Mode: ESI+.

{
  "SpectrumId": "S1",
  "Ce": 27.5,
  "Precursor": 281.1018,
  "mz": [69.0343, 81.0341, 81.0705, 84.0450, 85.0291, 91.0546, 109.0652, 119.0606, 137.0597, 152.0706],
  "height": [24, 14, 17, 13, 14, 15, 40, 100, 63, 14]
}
Main product ions: 137.0597 C8H9O2+, 109.0652 C7H9O+, 81.0705 C6H9+, 69.0343 C4H5O+. Likely formula C14H16O6 ([M+H]+, ion C14H17O6+). (p = 0.72).

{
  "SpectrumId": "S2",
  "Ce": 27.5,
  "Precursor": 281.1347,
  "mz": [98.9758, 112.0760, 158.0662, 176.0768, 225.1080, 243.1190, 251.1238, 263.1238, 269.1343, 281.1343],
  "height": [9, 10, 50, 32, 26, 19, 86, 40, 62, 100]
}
Losses from the precursor: H2O to 263.1238, CH2O to 251.1238. Low-mass fragments fit 112.0760 C6H10NO+.

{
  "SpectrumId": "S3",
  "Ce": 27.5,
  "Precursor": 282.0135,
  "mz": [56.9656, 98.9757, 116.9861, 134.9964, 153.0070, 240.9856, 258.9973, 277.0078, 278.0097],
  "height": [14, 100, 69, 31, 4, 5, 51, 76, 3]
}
Reads as calcium adduct ion (CaC6H12NO9+). (p = 0.74).

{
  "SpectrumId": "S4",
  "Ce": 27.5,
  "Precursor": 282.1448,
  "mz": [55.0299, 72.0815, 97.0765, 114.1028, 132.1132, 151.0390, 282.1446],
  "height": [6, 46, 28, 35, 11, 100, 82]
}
Fragment formulas: 151.0390 C8H7O3+, 72.0815 C4H10N+. [M+H]+ of C13H19N3O4; best candidate, uncertain: COc1cc(C(=O)OCCCCN=C(N)N)ccc1O. (p = 0.60).
Ranked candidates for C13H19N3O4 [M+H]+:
  0.60 COc1cc(C(=O)OCCCCN=C(N)N)ccc1O
  0.40 not listed

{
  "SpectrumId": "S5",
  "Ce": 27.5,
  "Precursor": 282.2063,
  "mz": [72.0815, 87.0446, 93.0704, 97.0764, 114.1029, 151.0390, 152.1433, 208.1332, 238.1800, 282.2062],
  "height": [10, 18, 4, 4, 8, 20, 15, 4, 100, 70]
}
Main product ions: 238.1800 C14H24NO2+, 152.1433 C10H18N+, 151.0390 C8H7O3+, 87.0446 C4H7O2+. Best ion formula, uncertain: C16H28NO3+. (p = 0.79).

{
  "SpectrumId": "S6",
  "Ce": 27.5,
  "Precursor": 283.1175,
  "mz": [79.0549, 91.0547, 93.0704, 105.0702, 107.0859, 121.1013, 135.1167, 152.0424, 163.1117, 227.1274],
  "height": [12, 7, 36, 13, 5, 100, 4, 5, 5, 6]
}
Main product ions: 121.1013 C9H13+, 93.0704 C7H9+. Likely formula C14H18O6 ([M+H]+, ion C14H19O6+). (p = 0.84).

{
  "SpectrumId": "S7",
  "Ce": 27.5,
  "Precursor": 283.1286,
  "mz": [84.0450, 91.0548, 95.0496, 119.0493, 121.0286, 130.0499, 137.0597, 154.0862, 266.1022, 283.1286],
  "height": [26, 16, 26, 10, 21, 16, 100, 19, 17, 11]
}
Assigned ions: 266.1022 C13H16NO5+, 154.0862 C8H12NO2+, 137.0597 C8H9O2+, 121.0286 C7H5O2+, 95.0496 C6H7O+, 84.0450 C4H6NO+. [M+H]+ of C13H18N2O5; best candidate, uncertain: NC(CCC(=O)NCCc1ccc(O)c(O)c1)C(=O)O. (p = 0.55).
Ranked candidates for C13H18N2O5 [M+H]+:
  0.55 NC(CCC(=O)NCCc1ccc(O)c(O)c1)C(=O)O
  0.03 NC(=O)CCC(NCCc1ccc(O)c(O)c1)C(=O)O
  0.42 not listed

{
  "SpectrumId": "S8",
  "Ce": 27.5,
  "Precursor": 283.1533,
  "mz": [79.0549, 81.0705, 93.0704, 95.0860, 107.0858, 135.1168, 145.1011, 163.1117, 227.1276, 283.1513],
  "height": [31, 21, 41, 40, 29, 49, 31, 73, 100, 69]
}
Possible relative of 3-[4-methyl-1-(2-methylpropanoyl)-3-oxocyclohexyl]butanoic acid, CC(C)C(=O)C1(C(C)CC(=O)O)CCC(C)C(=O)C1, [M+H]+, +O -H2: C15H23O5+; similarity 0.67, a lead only. Candidate ion formulas, none certain: C15H23O5+ (88% of fragment height). Low-mass fragments fit 163.1117 C11H15O+, 145.1011 C11H13+, 135.1168 C10H15+, 107.0858 C8H11+, 95.0860 C7H11+, 93.0704 C7H9+, 81.0705 C6H9+, 79.0549 C6H7+.

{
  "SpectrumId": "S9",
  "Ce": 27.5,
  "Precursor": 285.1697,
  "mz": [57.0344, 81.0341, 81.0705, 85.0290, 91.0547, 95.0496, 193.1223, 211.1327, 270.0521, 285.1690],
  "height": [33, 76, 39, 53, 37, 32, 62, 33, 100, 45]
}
Main product ions: 193.1223 C12H17O2+, 85.0290 C4H5O2+, 81.0341 C5H5O+. Likely formula C15H24O5 ([M+H]+, ion C15H25O5+). Class: Fatty Acyls. (p = 0.72).
Ranked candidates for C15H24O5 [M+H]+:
  0.11 O=C(CCCCCCCc1ccco1)OCC(O)CO (in silico)
  0.10 CCC=CCC1C(=O)CCC1CC(=O)OCC(O)CO
  0.79 not listed

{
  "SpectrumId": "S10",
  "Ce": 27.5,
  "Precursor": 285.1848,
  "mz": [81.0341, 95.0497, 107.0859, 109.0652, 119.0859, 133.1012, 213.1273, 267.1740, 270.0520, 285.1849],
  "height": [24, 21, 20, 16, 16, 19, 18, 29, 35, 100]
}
Assigned ions: 267.1740 C19H23O+, 107.0859 C8H11+, 95.0497 C6H7O+, 81.0341 C5H5O+. The ion is C19H25O2+. (p = 0.99).
Ranked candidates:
  0.06 16-Oxocafestol, CC12CCc3occc3C1CCC13CC(=O)C(CCC12)C3 as [M+H]+
  0.04 CC1C(=O)C(O)CC2(C)C1CCC1(C)c3cocc3CCC12 as [M+H-H2O]+
  0.03 CCC(=O)CCC1(C)C(=O)CCC2(C)c3cocc3CCC12 as [M+H-H2O]+
  0.87 not listed

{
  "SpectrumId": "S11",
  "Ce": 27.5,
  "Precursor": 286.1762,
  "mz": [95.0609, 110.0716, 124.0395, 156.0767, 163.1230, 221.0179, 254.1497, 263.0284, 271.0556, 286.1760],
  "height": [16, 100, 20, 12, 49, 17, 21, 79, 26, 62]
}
Fragment formulas: 254.1497 C12H20N3O3+, 163.1230 C10H15N2+, 124.0395 C6H6NO2+, 110.0716 C5H8N3+. Likely formula C13H23N3O4 ([M+H]+, ion C13H24N3O4+). (p = 0.76).

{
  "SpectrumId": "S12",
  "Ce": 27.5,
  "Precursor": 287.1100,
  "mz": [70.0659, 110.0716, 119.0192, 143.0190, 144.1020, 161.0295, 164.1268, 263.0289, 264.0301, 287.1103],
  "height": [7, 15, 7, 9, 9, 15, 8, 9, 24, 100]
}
Low-mass fragments fit 144.1020 C7H14NO2+, 110.0716 C5H8N3+. Often a marker: 110.0716 (histidine immonium); isomers are possible.

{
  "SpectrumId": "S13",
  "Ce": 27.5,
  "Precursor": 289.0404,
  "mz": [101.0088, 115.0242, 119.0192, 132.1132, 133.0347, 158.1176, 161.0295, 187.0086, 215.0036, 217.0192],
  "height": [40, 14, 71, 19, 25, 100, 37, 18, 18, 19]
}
Not annotated.

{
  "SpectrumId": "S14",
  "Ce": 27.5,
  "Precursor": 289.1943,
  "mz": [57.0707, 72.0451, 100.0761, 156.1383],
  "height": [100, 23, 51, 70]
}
Low-mass fragments fit 156.1383 C9H18NO+, 100.0761 C5H10NO+.

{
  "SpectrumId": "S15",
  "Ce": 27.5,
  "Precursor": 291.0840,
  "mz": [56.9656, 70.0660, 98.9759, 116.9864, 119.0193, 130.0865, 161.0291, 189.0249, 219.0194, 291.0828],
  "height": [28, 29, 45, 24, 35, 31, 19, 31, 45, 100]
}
Low-mass fragments fit 130.0865 C6H12NO2+.

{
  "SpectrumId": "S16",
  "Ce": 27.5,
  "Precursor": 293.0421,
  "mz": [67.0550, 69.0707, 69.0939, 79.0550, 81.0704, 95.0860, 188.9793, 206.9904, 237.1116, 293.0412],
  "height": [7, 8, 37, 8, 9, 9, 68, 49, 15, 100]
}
Likely formula C15H10O5 ([M+Na]+, ion C15H10NaO5+).

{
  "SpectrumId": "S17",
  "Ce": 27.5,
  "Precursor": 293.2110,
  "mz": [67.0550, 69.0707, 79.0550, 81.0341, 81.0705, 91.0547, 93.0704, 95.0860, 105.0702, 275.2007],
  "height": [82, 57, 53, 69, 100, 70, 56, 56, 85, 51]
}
Assigned ions: 105.0702 C8H9+, 91.0547 C7H7+, 81.0705 C6H9+, 81.0341 C5H5O+, 69.0707 C5H9+, 67.0550 C5H7+. Likely formula C18H28O3 ([M+H]+, ion C18H29O3+). (p = 0.84).

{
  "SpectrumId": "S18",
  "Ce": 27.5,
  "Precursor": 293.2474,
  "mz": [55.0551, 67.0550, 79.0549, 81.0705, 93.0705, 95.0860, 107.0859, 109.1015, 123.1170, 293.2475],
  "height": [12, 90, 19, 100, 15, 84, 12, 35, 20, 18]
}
Fragments: 95.0860 C7H11+, 81.0705 C6H9+, 67.0550 C5H7+. A weak lead: FA 18:3 methyl ester, C19H32O2, [M+H]+. (p = 0.59).

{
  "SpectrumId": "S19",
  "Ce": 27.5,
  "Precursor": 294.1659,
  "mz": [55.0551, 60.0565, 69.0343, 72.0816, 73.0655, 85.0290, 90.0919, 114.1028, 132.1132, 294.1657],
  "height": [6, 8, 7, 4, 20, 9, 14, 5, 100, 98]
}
Fragment formulas: 132.1132 C5H14N3O+, 90.0919 C4H12NO+, 85.0290 C4H5O2+, 73.0655 C4H9O+, 69.0343 C4H5O+, 55.0551 C4H7+. Likely formula C11H23N3O6 ([M+H]+, ion C11H24N3O6+). (p = 0.72).
Ranked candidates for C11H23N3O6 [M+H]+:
  0.10 N=C(N)NCCCCOC1OC(CO)C(O)C(O)C1O (in silico)
  0.90 not listed

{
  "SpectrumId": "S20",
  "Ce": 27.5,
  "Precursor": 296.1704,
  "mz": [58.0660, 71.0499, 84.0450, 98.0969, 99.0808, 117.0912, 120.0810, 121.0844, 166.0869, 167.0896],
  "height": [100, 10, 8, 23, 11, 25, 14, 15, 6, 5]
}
Best ion formula, uncertain: C12H26NO7+. (p = 0.64).
Ranked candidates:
  0.05 C[N+](C)(C)CC(O)COC1OC(CO)C(O)C(O)C1O as [M]+
  0.03 CCC(=O)CCCOC1OC(CO)C(O)C(O)C1O as [M+NH4]+
  0.03 CC(=O)CCCCOC1OC(CO)C(O)C(O)C1O as [M+NH4]+ (in silico)
  0.89 not listed

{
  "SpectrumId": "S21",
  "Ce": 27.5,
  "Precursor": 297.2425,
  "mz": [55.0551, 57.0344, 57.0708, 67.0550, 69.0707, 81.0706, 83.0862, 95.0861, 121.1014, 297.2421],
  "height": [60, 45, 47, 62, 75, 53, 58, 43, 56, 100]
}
A weak lead: MG 15:1, C18H34O4, [M+H-H2O]+. (p = 0.54).

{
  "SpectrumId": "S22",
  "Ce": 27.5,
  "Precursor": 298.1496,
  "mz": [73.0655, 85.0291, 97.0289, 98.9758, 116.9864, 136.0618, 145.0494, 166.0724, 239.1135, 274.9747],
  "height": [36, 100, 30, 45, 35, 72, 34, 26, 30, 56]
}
Low-mass fragments fit 166.0724 C6H8N5O+, 136.0618 C5H6N5+, 97.0289 C5H5O2+, 85.0291 C4H5O2+, 73.0655 C4H9O+. Often a marker: 136.0618 (protonated adenine); isomers are possible.

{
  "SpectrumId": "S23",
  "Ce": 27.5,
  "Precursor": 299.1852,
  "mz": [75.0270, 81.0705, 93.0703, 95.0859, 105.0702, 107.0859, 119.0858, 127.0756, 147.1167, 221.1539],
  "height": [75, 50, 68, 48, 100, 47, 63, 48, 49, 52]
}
Low-mass fragments fit 147.1167 C11H15+, 127.0756 C7H11O2+, 119.0858 C9H11+, 107.0859 C8H11+, 105.0702 C8H9+, 95.0859 C7H11+, 93.0703 C7H9+, 81.0705 C6H9+.

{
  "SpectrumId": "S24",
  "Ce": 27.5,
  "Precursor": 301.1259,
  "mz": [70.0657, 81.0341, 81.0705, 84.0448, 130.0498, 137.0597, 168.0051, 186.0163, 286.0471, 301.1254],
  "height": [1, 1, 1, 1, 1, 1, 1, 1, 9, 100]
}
Low-mass fragments fit 130.0498 C5H8NO3+, 84.0448 C4H6NO+, 81.0705 C6H9+, 81.0341 C5H5O+, 70.0657 C4H8N+.

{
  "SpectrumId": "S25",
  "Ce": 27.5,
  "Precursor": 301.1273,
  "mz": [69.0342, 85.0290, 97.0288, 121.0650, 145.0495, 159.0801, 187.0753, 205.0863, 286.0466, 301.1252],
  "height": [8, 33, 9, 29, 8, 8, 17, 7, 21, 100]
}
Losses from the precursor: C6H12O6 to 121.0650. Low-mass fragments fit 145.0495 C6H9O4+, 121.0650 C8H9O+, 97.0288 C5H5O2+, 85.0290 C4H5O2+.

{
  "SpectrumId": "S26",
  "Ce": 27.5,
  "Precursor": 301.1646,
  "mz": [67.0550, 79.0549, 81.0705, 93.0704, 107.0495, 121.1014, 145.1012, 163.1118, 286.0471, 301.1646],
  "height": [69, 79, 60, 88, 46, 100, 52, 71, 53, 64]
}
Losses from the precursor: C6H12O6 to 121.1014. Low-mass fragments fit 163.1118 C11H15O+, 121.1014 C9H13+, 107.0495 C7H7O+, 93.0704 C7H9+, 81.0705 C6H9+.

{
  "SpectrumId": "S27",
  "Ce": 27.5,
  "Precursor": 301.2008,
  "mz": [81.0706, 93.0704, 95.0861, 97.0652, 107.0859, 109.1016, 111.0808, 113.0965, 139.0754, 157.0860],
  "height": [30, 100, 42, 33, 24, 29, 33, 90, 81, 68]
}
Fragments: 113.0965 C7H13O+, 93.0704 C7H9+. Likely formula C16H28O5 ([M+H]+, ion C16H29O5+). (p = 0.82).

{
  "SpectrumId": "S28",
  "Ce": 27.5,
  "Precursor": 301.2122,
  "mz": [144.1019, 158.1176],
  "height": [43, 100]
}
Best ion formula, uncertain: C15H29N2O4+. (p = 0.51).

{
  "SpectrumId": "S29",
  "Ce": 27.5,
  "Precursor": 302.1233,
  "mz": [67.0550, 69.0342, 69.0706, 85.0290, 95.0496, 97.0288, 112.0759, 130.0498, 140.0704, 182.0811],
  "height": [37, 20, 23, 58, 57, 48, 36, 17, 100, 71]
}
Peaks explained: 182.0811 C9H12NO3+, 140.0704 C7H10NO2+, 95.0496 C6H7O+, 85.0290 C4H5O2+. Likely formula C13H19NO7 ([M+H]+, ion C13H20NO7+). (p = 0.85).
Ranked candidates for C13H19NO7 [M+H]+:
  0.39 CCC1=C(C)C(=O)N(C2OC(CO)C(O)C(O)C2O)C1=O
  0.61 not listed

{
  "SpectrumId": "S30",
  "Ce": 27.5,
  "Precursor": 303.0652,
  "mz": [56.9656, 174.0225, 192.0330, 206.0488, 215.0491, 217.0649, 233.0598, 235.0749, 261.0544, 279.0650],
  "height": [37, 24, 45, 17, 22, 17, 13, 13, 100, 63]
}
Reads as calcium adduct ion (CaC13H15N2O4+). (p = 0.72).

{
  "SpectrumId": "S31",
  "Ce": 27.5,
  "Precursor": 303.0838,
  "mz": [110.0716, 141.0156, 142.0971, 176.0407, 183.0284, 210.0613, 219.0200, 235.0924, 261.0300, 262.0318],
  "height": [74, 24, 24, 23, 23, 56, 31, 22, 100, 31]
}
Low-mass fragments fit 110.0716 C5H8N3+. Often a marker: 110.0716 (histidine immonium); isomers are possible.

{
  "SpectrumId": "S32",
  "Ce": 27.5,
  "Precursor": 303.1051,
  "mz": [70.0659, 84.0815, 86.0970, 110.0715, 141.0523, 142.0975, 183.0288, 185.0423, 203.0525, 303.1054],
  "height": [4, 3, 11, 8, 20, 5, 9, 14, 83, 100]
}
Losses from the precursor: C6H10O5 to 141.0523. Low-mass fragments fit 142.0975 C6H12N3O+, 110.0715 C5H8N3+, 86.0970 C5H12N+.

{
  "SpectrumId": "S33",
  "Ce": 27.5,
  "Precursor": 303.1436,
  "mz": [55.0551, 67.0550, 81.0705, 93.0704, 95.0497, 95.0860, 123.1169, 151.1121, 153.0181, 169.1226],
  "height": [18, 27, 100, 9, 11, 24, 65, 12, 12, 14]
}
Best ion formula, uncertain: C14H23O7+. (p = 0.84).

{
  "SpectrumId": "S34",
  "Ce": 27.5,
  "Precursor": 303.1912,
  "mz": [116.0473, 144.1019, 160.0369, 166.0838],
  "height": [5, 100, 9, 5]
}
Best ion formula, uncertain: C14H27N2O5+. The call may need more than this one scan. (p = 0.61).

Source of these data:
Source given for the study: Leonurus japonicus
MS platform: Q Exactive
Project: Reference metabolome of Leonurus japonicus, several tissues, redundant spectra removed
